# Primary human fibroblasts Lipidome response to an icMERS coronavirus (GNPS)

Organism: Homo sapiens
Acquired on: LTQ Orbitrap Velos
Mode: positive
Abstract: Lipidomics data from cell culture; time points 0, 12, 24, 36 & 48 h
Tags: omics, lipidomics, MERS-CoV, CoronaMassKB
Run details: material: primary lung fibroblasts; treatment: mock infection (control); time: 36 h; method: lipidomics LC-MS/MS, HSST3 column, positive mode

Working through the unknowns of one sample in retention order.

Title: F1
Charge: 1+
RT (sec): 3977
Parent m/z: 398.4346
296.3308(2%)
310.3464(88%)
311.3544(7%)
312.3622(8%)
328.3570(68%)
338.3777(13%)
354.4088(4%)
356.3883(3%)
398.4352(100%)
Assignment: Tentative composition C26H56NO+. A better scan would help confirm this.
Peak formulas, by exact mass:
  m/z 310.3464 C21H44N+ loss of C5H12O
  m/z 312.3622 C21H46N+ loss of C5H10O
  m/z 328.3570 C21H46NO+ loss of C5H10
  m/z 338.3777 C23H48N+ loss of C3H8O
  m/z 354.4088 C24H52N+ loss of C2H4O
  m/z 398.4352 C26H56NO+ (precursor)

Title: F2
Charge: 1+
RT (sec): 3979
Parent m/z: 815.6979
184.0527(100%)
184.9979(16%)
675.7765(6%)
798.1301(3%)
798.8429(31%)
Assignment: A weak lead: SM 42:1;O2, C47H95N2O6P, [M+H]+.

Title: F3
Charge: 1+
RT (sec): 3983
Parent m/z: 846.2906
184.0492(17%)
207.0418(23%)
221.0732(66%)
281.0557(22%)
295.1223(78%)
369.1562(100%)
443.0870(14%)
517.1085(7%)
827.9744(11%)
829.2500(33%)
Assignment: Reads as siloxane background ion. A better scan would help confirm this.

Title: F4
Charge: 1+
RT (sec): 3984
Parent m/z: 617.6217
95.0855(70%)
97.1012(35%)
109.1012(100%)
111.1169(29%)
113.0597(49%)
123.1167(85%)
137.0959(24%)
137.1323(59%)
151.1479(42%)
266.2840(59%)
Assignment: Ranked ion formulas (unconfirmed): C42H81O2+ 0.55. If C42H81O2+: assigned ions: 151.1479 C11H19+, 137.1323 C10H17+, 137.0959 C9H13O+, 123.1167 C9H15+, 113.0597 C6H9O2+, 111.1169 C8H15+, 109.1012 C8H13+, 97.1012 C7H13+, 95.0855 C7H11+. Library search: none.

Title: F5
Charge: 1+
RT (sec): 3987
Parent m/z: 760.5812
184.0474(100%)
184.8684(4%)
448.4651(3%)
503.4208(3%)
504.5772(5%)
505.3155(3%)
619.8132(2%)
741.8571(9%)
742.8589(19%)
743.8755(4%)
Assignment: Tentative composition C42H83NO8P+. A better scan would help confirm this. Much of the strong signal is not assigned to this ion.

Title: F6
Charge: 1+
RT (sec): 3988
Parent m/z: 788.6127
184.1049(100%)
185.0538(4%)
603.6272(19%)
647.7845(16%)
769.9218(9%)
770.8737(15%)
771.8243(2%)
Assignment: Tentative composition C44H87NO8P+. A better scan would help confirm this. Much of the strong signal is not assigned to this ion.

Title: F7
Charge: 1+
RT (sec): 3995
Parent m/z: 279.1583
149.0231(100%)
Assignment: Likely formula C16H22O4 ([M+H]+, ion C16H23O4+). A better scan would help confirm this.
Ranked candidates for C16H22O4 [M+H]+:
  Dibutyl phthalate, CCCCOC(=O)c1ccccc1C(=O)OCCCC (0.30)
  Diisobutyl phthalate, CC(C)COC(=O)c1ccccc1C(=O)OCC(C)C (0.06)
  MEHP, CCCCC(CC)COC(=O)c1ccccc1C(=O)O (0.04)
  something else (0.60)
Peak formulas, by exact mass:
  m/z 149.0231 C8H5O3+

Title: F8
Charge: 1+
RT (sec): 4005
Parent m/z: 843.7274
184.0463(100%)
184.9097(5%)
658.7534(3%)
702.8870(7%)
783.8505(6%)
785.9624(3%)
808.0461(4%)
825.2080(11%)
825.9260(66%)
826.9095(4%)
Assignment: Tentative composition C49H100N2O6P+. A better scan would help confirm this.

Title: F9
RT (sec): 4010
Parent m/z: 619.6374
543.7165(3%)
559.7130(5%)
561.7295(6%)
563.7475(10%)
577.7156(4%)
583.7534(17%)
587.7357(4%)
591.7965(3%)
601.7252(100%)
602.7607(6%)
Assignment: Tentative composition C42H83O2+. A better scan would help confirm this.

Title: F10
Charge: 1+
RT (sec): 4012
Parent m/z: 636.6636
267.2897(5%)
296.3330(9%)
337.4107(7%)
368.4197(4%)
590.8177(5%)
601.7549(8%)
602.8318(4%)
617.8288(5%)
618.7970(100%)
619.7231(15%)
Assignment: Tentative composition C42H86NO2+.

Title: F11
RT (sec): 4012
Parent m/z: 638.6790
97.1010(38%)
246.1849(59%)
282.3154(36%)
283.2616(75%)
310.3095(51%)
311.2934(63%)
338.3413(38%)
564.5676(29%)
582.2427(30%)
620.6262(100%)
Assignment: Tentative composition C42H88NO2+. A better scan would help confirm this.
Peak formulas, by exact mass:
  m/z 97.1010 C7H13+
  m/z 282.3154 C19H40N+
  m/z 283.2616 C18H35O2+
  m/z 310.3095 C20H40NO+
  m/z 311.2934 C20H39O2+
  m/z 338.3413 C22H44NO+

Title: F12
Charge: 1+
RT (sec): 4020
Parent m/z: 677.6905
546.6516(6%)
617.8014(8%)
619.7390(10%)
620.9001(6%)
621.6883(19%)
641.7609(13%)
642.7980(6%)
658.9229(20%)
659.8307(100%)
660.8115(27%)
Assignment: Tentative composition C44H89N2O2+. A better scan would help confirm this.

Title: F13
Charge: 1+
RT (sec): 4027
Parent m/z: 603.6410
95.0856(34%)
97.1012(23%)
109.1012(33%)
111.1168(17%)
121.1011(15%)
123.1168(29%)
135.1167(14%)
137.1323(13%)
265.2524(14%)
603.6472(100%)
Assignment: Ranked ion formulas (unconfirmed): C42H83O+ 0.59. If right, neutral C42H82O, [M+H]+. If C42H83O+: fragments: 265.2524 C18H33O+, 137.1323 C10H17+, 135.1167 C10H15+, 123.1168 C9H15+, 121.1011 C9H13+, 111.1168 C8H15+, 109.1012 C8H13+, 97.1012 C7H13+, 95.0856 C7H11+. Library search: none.

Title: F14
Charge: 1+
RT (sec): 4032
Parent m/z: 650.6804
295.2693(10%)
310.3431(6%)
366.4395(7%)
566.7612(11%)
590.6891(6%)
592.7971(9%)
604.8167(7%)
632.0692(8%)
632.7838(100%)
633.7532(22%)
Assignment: Tentative composition C43H88NO2+. A better scan would help confirm this.

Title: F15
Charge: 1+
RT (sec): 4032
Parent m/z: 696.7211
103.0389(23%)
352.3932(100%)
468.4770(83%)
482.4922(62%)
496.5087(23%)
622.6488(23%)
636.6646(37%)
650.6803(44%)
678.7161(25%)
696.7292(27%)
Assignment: Neutral losses: C2H6O to 650.6803. Fragments with one fitting formula: 103.0389 C4H7O3+. Ranked ion formulas (unconfirmed): C45H94NO3+ 0.40. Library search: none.

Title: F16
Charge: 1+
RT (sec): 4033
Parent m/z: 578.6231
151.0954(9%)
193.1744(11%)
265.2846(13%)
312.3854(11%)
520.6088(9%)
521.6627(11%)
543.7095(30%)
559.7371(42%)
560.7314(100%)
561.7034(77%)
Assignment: Tentative composition C39H80NO+. A better scan would help confirm this.

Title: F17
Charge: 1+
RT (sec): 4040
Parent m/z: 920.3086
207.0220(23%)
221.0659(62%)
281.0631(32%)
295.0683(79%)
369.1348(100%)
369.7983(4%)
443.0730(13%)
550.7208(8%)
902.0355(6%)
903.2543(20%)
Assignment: Reads as siloxane background ion. A better scan would help confirm this.

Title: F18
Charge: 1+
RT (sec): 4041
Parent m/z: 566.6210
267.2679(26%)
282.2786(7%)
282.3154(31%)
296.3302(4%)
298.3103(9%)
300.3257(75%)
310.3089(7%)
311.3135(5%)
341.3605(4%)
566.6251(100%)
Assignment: Ranked ion formulas (unconfirmed): C38H80NO+ 0.71. If right, neutral C38H79NO, [M+H]+. If C38H80NO+: fragments: 300.3257 C19H42NO+, 298.3103 C19H40NO+, 296.3302 C20H42N+, 282.3154 C19H40N+, 267.2679 C18H35O+. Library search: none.

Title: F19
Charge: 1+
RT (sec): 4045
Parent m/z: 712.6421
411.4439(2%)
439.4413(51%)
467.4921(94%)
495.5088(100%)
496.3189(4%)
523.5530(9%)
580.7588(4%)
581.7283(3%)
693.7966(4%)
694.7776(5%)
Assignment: Ion formula C43H86NO6+; adduct and structure open. A better scan would help confirm this.

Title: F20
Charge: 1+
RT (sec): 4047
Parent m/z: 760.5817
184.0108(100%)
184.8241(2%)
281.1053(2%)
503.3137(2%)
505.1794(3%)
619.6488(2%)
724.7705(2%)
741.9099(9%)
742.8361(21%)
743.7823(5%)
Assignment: Tentative composition C42H83NO8P+. A better scan would help confirm this. Much of the strong signal is not assigned to this ion.

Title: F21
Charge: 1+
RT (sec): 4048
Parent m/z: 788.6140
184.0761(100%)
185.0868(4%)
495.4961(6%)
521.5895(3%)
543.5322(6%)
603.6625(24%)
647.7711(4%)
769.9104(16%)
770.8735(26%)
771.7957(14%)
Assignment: Likely the lipid PC 36:1 (C44H86NO8P, [M+H]+).
Peak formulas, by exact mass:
  m/z 184.0761 C12H10NO+
  m/z 543.5322 C34H71O4+

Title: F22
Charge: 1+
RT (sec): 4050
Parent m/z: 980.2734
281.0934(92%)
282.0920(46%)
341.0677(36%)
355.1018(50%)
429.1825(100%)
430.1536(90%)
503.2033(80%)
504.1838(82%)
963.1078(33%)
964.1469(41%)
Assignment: Reads as siloxane background ion. A better scan would help confirm this.

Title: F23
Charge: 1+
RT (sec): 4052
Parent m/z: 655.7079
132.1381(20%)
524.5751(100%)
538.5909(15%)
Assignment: Reads as inorganic or metal-containing ion.

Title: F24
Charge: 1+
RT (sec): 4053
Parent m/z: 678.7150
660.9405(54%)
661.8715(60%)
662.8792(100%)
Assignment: Reads as inorganic or metal-containing ion. A better scan would help confirm this.

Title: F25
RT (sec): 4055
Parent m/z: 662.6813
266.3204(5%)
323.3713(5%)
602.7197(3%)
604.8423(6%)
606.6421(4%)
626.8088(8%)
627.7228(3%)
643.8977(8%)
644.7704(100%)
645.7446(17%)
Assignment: Ion formula C44H88NO2+; adduct and structure open. A better scan would help confirm this.

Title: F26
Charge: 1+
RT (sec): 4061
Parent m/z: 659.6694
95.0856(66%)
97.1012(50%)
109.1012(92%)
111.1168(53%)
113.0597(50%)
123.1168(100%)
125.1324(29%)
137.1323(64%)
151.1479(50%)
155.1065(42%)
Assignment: Ranked ion formulas (unconfirmed): C45H87O2+ 0.75. If C45H87O2+: fragments: 155.1065 C9H15O2+, 151.1479 C11H19+, 137.1323 C10H17+, 125.1324 C9H17+, 123.1168 C9H15+, 113.0597 C6H9O2+, 111.1168 C8H15+, 109.1012 C8H13+, 97.1012 C7H13+, 95.0856 C7H11+. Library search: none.

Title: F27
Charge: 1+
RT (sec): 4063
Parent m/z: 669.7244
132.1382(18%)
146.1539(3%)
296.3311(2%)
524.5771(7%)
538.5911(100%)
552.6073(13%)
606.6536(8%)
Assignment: Reads as inorganic or metal-containing ion. A better scan would help confirm this.

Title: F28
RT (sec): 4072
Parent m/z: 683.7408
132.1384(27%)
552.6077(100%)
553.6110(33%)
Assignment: Reads as inorganic or metal-containing ion.

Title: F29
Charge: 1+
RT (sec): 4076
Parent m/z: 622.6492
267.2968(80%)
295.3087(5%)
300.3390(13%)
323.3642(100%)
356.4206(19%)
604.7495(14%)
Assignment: Tentative composition C41H84NO2+. A better scan would help confirm this.

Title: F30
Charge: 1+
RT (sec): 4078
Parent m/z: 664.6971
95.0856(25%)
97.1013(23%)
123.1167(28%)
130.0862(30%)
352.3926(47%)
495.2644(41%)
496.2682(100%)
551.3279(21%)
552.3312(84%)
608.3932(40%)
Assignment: Tentative composition C44H90NO2+. A better scan would help confirm this.

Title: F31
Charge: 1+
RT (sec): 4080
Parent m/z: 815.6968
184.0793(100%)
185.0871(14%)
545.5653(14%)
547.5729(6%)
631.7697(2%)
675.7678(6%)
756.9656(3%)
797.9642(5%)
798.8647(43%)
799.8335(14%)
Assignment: Tentative composition C47H96N2O6P+. A better scan would help confirm this. Much of the strong signal is not assigned to this ion.

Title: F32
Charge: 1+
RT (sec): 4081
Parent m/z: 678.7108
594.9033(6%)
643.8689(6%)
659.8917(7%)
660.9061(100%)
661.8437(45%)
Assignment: Reads as inorganic or metal-containing ion. A better scan would help confirm this.

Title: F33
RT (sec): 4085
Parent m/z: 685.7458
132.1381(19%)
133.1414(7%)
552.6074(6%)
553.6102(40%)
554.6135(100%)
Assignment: Reads as inorganic or metal-containing ion. A better scan would help confirm this.

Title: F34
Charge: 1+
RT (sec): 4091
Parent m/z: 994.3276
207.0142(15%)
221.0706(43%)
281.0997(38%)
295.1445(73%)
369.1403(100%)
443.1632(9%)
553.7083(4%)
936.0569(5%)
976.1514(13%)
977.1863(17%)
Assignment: Reads as siloxane background ion. A better scan would help confirm this.
